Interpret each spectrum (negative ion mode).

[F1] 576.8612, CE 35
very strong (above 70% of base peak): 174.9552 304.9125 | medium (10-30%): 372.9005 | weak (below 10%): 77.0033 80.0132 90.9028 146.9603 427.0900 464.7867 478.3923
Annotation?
Reads as inorganic or metal-containing ion. Retention time: 550 s.

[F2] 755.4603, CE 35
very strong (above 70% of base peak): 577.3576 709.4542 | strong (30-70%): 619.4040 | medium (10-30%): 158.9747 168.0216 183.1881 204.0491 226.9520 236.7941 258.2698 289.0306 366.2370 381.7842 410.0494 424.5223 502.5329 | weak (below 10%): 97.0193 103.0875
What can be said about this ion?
Neutral losses: CH2O2 to 709.4542. The spectrum may be mixed. Retention time: 551 s.

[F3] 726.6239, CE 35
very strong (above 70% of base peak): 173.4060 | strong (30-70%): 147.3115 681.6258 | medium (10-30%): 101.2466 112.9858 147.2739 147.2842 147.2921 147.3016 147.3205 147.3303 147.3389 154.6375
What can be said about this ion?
Tentative composition C43H84NO7-. A better scan would help confirm this. Much of the strong signal is not assigned to this ion. The spectrum may be mixed. Retention time: 562 s.

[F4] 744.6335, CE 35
very strong (above 70% of base peak): 699.6309 | medium (10-30%): 374.2893 [C20H40NO5-] 375.2925 | weak (below 10%): 118.0502 [C4H8NO3-] 130.0501 [C5H8NO3-] 267.2314 268.2350 698.6288
Best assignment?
Tentative composition C43H86NO8-. Another ion of the same compound would help confirm this. Retention time: 565 s.

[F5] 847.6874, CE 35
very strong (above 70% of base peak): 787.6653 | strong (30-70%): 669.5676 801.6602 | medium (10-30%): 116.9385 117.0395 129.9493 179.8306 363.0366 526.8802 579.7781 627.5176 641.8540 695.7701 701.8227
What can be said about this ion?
Tentative composition C47H96N2O8P-. Retention time: 576 s.

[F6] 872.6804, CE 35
very strong (above 70% of base peak): 826.6750 [C48H92NO9- (loss of CH2O2)] | medium (10-30%): 441.8963 624.1984 646.6093 [C42H80NO3-] | weak (below 10%): 94.0098 98.8938 103.8613 113.0952 [C7H13O-] 148.1356 234.9564 259.0264 273.1288 [C20H17O-] 407.2863 513.9876 539.8415 666.1210
Best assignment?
Tentative composition C49H94NO11-. Retention time: 579 s.

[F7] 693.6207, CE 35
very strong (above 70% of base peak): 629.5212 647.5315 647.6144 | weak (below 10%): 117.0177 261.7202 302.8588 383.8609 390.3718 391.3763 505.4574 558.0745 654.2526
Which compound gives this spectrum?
Composition C43H82NO5-; not identified further. The selected precursor is its M+1 isotope peak. Retention time: 585 s.

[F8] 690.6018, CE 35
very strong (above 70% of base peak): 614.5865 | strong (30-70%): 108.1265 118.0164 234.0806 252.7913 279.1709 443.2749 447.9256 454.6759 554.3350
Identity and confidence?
Tentative composition C41H81NNaO5-. Another ion of the same compound would help confirm this. Much of the strong signal is not assigned to this ion. Retention time: 593 s.

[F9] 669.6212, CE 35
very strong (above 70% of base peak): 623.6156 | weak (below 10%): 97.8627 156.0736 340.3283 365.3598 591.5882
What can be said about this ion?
Composition C41H82NO5-; not identified further. Likely class: Sphingolipids. The selected precursor is its M+1 isotope peak. Retention time: 605 s.

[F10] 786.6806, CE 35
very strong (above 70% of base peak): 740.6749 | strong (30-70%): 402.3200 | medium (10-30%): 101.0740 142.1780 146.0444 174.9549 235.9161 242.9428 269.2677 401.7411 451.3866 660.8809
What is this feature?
Composition C46H92NO8-; not identified further. A better scan would help confirm this. Retention time: 615 s.

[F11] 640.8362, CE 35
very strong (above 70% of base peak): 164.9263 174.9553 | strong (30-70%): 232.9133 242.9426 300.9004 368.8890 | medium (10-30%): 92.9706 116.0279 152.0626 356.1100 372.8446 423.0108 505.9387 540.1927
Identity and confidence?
Reads as inorganic or metal-containing ion. The spectrum may be mixed. Retention time: 618 s.

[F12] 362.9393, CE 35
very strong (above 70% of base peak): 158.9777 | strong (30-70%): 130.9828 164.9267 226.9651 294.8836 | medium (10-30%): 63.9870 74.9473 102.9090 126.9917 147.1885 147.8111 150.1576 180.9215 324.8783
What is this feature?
Reads as inorganic or metal-containing ion. Retention time: 620 s.

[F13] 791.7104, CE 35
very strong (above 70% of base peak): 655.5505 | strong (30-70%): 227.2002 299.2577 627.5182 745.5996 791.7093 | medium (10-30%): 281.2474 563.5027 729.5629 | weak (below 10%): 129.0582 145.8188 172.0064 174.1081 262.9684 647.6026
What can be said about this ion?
Tentative composition C50H95O6-. Retention time: 622 s.

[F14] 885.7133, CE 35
very strong (above 70% of base peak): 885.7133 [C53H98NaO8- (precursor)] | strong (30-70%): 253.2160 | medium (10-30%): 281.2477 299.2569 [C18H35O3-] 337.3330 405.1326 412.9139 444.0853 464.1211 707.4979 817.7261 | weak (below 10%): 104.0796 124.8899 125.0948 [C6H14NaO-] 134.9916
Annotation?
Tentative composition C53H98NaO8-. Another ion of the same compound would help confirm this. Retention time: 623 s.

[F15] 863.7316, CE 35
very strong (above 70% of base peak): 817.7261 [C52H97O6- (loss of CH2O2)] | strong (30-70%): 253.2160 [C16H29O2-] 281.2470 [C18H33O2-] | medium (10-30%): 299.2577 [C18H35O3-] 535.4709 [C34H63O4-] | weak (below 10%): 162.1696 169.1389 213.1964 271.2271 315.6807 315.7000 330.9268 351.1296 358.3084 375.6758 393.7227 563.5018 [C36H67O4-] 581.5128 [C36H69O5-] 644.8770 694.5499 850.4152
Identity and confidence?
Tentative composition C53H99O8-. Retention time: 624 s.

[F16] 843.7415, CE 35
very strong (above 70% of base peak): 279.2315 [C18H31O2-] 843.7411 [C54H99O6- (precursor)] | strong (30-70%): 281.2473 [C18H33O2-] 299.2576 [C18H35O3-] | medium (10-30%): 561.4886 [C36H65O4-] | weak (below 10%): 92.1155 97.8639 98.9464 104.0852 184.8346 202.2560 302.1753 373.8599 563.5033 [C36H67O4-] 581.5113 [C36H69O5-] 797.5626 798.3834
Annotation?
Likely formula C54H100O6 ([M-H]-, ion C54H99O6-). Retention time: 624 s.
Chance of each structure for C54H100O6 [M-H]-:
0.10 CCCCCC=CCC=CCCCCCCCC(=O)OC(CCCCCC)CCCCCCCCCCC(=O)OC(CCCCCC)CCCCCCCCCCC(=O)O (in silico)
0.06 9,10-bis[[(Z)-octadec-9-enoyl]oxy]octadecanoic acid, CCCCCCCCC=CCCCCCCCC(=O)OC(CCCCCCCC)C(CCCCCCCC(=O)O)OC(=O)CCCCCCCC=CCCCCCCCC
0.84 not listed

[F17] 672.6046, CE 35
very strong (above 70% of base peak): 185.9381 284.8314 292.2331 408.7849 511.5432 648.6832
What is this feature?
Reads as inorganic or metal-containing ion. Retention time: 624 s.

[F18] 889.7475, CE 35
very strong (above 70% of base peak): 279.2313 [C18H31O2-] 843.7410 [C54H99O6- (loss of CH2O2)] | medium (10-30%): 281.2469 [C18H33O2-] 299.2575 [C18H35O3-] 581.5137 [C36H69O5-] | weak (below 10%): 139.8639 161.1973 168.2111 244.9564 281.2158 345.6886 517.0854 561.4860 [C36H65O4-] 563.5031 [C36H67O4-] 829.7165
Best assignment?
Tentative composition C55H101O8-. Retention time: 625 s.

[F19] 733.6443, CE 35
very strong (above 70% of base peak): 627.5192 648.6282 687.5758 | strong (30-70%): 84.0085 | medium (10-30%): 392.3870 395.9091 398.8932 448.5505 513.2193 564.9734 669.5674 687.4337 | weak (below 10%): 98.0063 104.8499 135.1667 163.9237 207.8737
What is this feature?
Formula candidates: C45H85N2O5- (score 0.08, explains 42%). Retention time: 626 s.

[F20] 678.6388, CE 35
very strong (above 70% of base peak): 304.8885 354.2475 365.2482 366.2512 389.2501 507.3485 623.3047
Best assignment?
Tentative composition C43H84NO4-. A better scan would help confirm this. The spectrum may be mixed. Retention time: 630 s.

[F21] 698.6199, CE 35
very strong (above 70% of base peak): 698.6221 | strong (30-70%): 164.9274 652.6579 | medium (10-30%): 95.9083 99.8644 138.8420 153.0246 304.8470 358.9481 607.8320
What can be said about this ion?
Reads as inorganic or metal-containing ion. Retention time: 643 s.

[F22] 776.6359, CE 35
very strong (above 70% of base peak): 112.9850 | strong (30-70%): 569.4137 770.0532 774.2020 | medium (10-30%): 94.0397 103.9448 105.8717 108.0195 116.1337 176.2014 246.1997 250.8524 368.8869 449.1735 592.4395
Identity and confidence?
Tentative composition C45H87NNaO7-. Another ion of the same compound would help confirm this. Much of the strong signal is not assigned to this ion. Retention time: 644 s.

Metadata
Organism or sample type: Homo sapiens
Mass spectrometer: Obitrap ID-X Tribrid
Study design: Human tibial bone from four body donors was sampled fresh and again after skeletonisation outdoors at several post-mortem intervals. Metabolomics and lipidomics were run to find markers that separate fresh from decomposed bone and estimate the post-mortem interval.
Sample: time: 790 days post-mortem; decomposition stage: Skeletonised; method: HILIC, negative ESI, metabolomics; clinical group: deceased body donor; material: tibial bone
Project: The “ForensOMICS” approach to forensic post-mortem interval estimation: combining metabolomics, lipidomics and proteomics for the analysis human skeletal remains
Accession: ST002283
